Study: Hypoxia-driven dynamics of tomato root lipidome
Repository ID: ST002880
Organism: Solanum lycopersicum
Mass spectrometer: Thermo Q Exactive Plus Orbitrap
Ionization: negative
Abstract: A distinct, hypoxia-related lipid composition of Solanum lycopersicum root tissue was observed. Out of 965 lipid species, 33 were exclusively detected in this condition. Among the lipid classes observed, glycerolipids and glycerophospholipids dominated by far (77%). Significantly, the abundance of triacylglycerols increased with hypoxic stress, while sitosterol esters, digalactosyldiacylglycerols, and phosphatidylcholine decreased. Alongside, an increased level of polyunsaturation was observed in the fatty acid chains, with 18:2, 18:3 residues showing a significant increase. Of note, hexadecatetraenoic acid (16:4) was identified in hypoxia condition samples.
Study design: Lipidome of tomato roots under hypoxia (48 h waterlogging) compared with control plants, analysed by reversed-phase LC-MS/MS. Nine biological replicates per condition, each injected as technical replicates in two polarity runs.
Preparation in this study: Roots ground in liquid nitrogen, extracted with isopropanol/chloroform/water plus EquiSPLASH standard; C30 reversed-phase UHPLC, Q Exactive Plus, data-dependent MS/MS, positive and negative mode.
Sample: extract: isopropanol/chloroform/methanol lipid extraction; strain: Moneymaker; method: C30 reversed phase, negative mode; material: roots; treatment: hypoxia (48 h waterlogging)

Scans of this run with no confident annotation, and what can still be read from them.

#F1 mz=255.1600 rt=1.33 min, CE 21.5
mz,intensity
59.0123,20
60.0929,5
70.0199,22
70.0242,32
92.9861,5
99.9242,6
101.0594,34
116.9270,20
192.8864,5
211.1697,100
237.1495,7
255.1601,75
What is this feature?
Ion C14H23O4-, likely [M-H]- of C14H24O4; structure open.

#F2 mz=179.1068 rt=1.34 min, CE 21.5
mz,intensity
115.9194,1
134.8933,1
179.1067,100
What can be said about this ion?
Likely inorganic or metal-containing ion. This scan alone may not settle the call.

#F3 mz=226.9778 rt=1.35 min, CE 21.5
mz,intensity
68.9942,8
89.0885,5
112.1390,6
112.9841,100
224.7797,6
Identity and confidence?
Likely inorganic or metal-containing ion.

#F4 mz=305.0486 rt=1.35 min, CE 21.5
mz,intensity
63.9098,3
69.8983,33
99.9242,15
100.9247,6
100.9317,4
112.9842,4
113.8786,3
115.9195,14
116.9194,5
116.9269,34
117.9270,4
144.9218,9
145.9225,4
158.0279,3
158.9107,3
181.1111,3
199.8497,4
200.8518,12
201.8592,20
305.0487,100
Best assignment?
Likely inorganic or metal-containing ion. The spectrum may be mixed.

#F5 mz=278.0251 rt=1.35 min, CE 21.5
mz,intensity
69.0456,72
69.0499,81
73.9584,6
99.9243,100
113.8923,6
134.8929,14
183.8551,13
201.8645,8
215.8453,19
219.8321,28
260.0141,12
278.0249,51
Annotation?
Likely inorganic or metal-containing ion.

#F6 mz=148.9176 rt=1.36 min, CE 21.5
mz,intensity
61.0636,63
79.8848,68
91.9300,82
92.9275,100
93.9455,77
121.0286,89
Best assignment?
Likely inorganic or metal-containing ion. This scan alone may not settle the call.

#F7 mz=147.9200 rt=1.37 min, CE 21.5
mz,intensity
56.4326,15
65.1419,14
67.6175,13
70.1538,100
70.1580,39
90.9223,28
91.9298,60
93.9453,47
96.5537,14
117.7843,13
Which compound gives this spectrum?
Likely inorganic or metal-containing ion. This scan alone may not settle the call.

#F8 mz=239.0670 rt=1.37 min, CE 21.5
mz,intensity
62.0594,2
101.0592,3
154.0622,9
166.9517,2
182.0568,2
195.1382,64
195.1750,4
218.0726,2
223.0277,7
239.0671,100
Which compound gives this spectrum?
Ion formula probably C10H11N2O5-. This scan alone may not settle the call. The spectrum may be mixed.
